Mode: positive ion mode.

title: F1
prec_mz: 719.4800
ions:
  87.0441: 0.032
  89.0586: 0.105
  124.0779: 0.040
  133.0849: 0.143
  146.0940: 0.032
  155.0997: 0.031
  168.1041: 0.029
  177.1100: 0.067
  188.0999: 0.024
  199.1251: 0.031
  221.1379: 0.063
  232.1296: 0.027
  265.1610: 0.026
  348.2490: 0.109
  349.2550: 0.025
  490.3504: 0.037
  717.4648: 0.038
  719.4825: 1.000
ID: By mass alone: 133.0849 C6H13O3+, 89.0586 C4H9O2+. Formula: undetermined. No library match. Eluted at 4.4 min.

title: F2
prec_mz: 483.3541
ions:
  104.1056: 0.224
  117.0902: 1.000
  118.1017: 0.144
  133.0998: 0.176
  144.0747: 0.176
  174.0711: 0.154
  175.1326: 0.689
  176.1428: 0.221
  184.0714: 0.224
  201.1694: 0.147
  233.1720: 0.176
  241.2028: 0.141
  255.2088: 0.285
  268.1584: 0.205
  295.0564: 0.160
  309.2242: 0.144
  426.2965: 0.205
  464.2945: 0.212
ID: By mass alone: 133.0998 C10H13+, 117.0902 C6H13O2+, 104.1056 C5H14NO+. Formula: undetermined. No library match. Eluted at 4.4 min.

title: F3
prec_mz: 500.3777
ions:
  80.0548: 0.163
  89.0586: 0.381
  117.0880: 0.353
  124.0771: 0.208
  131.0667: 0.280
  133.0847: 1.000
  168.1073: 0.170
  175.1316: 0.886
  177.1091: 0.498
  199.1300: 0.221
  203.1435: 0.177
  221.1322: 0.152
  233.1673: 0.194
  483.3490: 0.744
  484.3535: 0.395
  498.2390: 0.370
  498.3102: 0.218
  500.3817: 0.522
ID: Neutral losses: NH3 to 483.3490. By mass alone: 133.0847 C6H13O3+, 89.0586 C4H9O2+. Formula: undetermined. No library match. Eluted at 4.4 min.

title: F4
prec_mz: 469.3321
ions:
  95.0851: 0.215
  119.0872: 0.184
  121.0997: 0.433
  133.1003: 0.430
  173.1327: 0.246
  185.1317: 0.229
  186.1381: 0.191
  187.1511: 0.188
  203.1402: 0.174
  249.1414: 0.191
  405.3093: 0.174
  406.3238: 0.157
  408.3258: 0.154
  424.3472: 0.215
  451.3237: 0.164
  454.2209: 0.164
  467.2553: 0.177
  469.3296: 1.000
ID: Ion formula probably C27H49O4S+. Eluted at 4.4 min.

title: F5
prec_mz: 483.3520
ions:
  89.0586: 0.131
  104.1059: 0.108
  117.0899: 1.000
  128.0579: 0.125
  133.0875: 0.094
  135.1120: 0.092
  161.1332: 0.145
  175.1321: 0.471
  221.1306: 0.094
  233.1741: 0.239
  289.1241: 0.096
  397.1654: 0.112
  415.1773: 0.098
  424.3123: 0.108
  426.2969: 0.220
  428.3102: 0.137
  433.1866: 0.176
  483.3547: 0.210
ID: Tentatively PPG (8), CC(O)COC(C)COC(C)COC(C)COC(C)COC(C)COC(C)COC(C)CO (C24H50O9, [M+H]+). Confidence 0.60. Eluted at 4.4 min.
Possible structures for C24H50O9 [M+H]+ (probability): 60% PPG (8), CC(O)COC(C)COC(C)COC(C)COC(C)COC(C)COC(C)COC(C)CO; 40% not listed
Fragment ions: 221.1306 C17H17+; 175.1321 C9H19O3+; 117.0899 C6H13O2+; 89.0586 C4H9O2+

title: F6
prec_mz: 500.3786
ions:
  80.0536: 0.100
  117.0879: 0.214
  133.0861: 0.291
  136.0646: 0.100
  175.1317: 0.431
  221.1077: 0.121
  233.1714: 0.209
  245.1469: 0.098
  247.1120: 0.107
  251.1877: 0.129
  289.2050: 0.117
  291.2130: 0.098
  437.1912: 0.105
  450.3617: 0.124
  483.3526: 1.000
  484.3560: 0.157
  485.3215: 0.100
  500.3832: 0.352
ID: Ion formula probably C24H54NO9+. This scan alone may not settle the call. Eluted at 4.4 min.

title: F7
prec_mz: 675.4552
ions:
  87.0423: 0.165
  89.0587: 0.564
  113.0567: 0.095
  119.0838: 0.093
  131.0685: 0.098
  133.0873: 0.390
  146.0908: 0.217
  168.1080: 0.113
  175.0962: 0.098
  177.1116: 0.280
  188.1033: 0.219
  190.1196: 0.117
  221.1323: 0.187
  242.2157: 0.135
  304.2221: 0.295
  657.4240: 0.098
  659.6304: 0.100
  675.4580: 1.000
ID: By mass alone: 146.0908 C5H12N3O2+, 119.0838 C9H11+, 89.0587 C4H9O2+. Formula: undetermined. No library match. Eluted at 4.4 min.

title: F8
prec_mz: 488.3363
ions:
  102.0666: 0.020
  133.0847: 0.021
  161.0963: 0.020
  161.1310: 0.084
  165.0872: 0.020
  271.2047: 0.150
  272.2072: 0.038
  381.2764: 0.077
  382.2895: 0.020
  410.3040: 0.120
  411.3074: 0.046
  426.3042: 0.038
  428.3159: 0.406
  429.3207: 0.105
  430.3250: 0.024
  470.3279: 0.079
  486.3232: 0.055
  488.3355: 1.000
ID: Composition C29H46NO5+; not identified further. Eluted at 4.5 min.

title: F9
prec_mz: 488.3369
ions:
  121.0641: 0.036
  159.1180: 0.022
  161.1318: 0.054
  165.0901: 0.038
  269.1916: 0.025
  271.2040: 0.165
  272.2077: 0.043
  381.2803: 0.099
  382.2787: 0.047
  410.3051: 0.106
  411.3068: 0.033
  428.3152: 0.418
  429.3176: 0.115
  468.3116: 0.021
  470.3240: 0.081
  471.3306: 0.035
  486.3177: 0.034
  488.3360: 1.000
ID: Neutral losses: H2O to 470.3240, C2H4O2 to 428.3152. By mass alone: 165.0901 C10H13O2+, 161.1318 C12H17+, 121.0641 C8H9O+. Formula: undetermined. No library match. Eluted at 4.5 min.

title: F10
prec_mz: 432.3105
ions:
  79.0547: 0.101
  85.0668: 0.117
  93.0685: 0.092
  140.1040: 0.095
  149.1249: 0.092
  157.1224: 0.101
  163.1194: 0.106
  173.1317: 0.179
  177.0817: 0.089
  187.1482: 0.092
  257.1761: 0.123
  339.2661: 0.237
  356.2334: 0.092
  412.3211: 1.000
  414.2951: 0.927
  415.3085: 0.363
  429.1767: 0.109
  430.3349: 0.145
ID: Composition C26H42NO4+; not identified further. This scan alone may not settle the call. Eluted at 4.5 min.

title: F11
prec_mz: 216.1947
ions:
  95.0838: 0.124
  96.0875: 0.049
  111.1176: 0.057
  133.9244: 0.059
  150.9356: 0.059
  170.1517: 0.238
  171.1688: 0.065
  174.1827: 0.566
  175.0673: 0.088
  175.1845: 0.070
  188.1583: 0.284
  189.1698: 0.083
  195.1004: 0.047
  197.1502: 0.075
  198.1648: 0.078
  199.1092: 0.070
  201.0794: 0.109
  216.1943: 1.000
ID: Composition C12H26NO2+; not identified further. This scan alone may not settle the call. Eluted at 4.5 min.

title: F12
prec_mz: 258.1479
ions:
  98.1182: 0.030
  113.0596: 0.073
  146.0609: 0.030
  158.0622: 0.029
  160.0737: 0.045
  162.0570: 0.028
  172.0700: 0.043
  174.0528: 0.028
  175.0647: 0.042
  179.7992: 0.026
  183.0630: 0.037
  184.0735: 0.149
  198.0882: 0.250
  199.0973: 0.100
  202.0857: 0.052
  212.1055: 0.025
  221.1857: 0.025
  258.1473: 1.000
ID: Neutral losses: C4H8 to 202.0857. Formula: undetermined. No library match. Eluted at 4.5 min.

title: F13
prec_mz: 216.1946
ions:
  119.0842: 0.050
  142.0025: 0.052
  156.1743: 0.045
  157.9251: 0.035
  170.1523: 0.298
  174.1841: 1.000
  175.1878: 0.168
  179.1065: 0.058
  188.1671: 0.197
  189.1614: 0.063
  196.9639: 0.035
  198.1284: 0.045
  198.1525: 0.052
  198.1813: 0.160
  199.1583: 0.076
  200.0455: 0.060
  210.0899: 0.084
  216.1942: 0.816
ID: Composition C12H26NO2+; not identified further. This scan alone may not settle the call. Confidence 0.95. Eluted at 4.5 min.
Possible structures for C12H25NO2 [M+H]+ (probability): 11% 8-(dimethylamino)octyl acetate, CC(=O)OCCCCCCCCN(C)C; 7% 4-(hexylamino)butyl acetate, CCCCCCNCCCCOC(C)=O; 82% not listed
Fragment ions: 216.1942 C12H26NO2+ precursor; 174.1841 C10H24NO+ (loss of C2H2O); 170.1523 C10H20NO+ (loss of C2H6O); 156.1743 C10H22N+ (loss of C2H4O2)

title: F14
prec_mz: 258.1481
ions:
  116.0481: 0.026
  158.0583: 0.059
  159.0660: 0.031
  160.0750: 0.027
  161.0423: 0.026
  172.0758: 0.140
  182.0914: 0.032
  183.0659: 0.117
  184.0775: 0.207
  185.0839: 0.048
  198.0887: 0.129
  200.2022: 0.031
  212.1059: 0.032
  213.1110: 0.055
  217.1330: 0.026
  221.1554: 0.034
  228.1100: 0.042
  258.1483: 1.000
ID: Neutral losses: C2H6O to 212.1059. By mass alone: 116.0481 C8H6N+. Formula: undetermined. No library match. Eluted at 4.5 min.

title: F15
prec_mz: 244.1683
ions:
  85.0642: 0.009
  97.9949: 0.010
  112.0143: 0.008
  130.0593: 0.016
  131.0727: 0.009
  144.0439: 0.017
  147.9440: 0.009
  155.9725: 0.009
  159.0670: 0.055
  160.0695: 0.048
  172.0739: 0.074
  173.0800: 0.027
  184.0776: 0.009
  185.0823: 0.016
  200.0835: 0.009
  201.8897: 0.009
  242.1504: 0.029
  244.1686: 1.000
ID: C16H22NO+; most likely C16H21NO as [M+H]+. No structure assigned. Eluted at 4.5 min.

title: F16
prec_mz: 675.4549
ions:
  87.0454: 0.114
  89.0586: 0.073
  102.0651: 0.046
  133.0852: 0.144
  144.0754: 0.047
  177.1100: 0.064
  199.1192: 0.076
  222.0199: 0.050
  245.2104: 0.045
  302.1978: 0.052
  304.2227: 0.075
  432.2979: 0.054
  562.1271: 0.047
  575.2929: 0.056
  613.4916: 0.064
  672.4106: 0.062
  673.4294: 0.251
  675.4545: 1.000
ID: By mass alone: 144.0754 C5H10N3O2+, 133.0852 C6H13O3+, 102.0651 C3H8N3O+, 89.0586 C4H9O2+. Formula: undetermined. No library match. Eluted at 4.6 min.

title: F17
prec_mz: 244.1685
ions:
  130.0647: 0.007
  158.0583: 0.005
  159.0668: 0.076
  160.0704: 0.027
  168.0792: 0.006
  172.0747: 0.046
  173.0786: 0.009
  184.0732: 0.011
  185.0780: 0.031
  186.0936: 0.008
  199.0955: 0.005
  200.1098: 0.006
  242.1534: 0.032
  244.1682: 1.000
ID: [M+H]+ of C16H21NO, probably HHQ, CCCCCCCc1cc(=O)c2ccccc2[nH]1. This scan alone may not settle the call. Confidence 0.90. Eluted at 4.6 min.
Possible structures for C16H21NO [M+H]+ (probability): 90% HHQ, CCCCCCCc1cc(=O)c2ccccc2[nH]1; 10% not listed
Fragment ions: 244.1682 C16H22NO+ precursor; 172.0747 C11H10NO+ (loss of C5H12); 159.0668 C10H9NO+•; 158.0583 C10H8NO+ (loss of C6H14); 130.0647 C9H8N+

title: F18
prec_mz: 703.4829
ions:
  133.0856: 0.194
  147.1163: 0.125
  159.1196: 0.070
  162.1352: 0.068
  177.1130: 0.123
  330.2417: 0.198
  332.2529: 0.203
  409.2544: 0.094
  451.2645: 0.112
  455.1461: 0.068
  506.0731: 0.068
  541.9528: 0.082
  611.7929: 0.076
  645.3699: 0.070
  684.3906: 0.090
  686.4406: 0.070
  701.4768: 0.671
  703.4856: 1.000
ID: By mass alone: 147.1163 C11H15+. Formula: undetermined. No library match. Eluted at 4.6 min.

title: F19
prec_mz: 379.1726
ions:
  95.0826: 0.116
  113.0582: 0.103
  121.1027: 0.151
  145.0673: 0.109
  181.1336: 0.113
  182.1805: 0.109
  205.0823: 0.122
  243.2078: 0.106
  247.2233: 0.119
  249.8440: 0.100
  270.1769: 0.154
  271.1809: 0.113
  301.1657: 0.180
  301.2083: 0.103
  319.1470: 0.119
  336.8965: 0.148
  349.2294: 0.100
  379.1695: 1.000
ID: Ion formula probably C18H28NaO7+. This scan alone may not settle the call. Eluted at 4.6 min.

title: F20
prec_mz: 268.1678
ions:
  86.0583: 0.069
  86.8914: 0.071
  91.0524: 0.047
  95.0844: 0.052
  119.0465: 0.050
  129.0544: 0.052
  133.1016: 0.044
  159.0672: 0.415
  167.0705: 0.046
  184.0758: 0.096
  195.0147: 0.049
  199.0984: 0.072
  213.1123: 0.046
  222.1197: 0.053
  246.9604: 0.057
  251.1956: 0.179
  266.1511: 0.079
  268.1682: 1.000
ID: Ion formula probably C18H22NO+. This scan alone may not settle the call. Eluted at 4.6 min.

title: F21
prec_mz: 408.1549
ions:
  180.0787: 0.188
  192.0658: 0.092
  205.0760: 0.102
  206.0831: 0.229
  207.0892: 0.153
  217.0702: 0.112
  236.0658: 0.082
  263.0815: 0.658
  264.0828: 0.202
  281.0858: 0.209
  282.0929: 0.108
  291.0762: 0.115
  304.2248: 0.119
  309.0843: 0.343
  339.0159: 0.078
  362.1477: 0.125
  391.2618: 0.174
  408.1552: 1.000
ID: Neutral losses: CH2O2 to 362.1477, C8H13NO5 to 205.0760. Formula: undetermined. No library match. Eluted at 4.6 min.

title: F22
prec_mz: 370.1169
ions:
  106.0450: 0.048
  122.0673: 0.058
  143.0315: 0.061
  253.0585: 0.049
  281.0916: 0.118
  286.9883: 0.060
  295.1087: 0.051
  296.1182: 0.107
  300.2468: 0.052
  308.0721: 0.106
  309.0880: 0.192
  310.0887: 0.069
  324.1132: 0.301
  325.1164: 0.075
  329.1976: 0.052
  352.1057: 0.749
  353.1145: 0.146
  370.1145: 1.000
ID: Ion formula probably C22H16N3O3+. Confidence 0.61. Eluted at 4.6 min.
Fragment ions: 370.1145 C22H16N3O3+ precursor; 353.1145 C22H15N3O2+•; 352.1057 C22H14N3O2+ (loss of H2O); 281.0916 C19H11N3+•; 253.0585 C14H9N2O3+

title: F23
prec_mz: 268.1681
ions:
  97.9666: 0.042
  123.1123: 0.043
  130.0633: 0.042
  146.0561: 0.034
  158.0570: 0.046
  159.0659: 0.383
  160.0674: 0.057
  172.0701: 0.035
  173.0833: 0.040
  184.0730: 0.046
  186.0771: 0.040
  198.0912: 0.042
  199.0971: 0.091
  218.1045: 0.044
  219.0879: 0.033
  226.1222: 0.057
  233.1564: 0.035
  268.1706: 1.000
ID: Ranked ion formulas (unconfirmed): C18H22NO+, score 0.14. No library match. Eluted at 4.6 min.

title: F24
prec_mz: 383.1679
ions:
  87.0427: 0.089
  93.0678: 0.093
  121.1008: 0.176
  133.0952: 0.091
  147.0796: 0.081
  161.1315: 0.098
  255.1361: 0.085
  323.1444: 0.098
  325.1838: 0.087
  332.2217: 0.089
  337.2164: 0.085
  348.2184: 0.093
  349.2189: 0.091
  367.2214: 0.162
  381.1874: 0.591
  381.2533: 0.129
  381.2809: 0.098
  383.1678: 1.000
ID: By mass alone: 161.1315 C12H17+, 121.1008 C9H13+, 87.0427 C4H7O2+. Formula: undetermined. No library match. Eluted at 4.7 min.

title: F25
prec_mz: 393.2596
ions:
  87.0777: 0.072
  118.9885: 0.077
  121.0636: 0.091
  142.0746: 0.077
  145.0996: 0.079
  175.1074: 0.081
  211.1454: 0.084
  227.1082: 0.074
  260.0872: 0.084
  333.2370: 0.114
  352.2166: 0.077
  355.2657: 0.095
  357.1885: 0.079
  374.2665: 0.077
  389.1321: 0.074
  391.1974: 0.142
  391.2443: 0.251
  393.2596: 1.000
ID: Neutral losses: C2H4O2 to 333.2370. By mass alone: 145.0996 C11H13+, 121.0636 C8H9O+. Formula: undetermined. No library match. Eluted at 4.7 min.

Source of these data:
Organism or sample type: Homo sapiens
Instrument: maXis impact HD
Method: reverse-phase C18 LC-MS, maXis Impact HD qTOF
Extract: 90% ethanol-water
Material: stool (fecal swab)
Study: American Gut Phase 1 - Metabolomics
Repository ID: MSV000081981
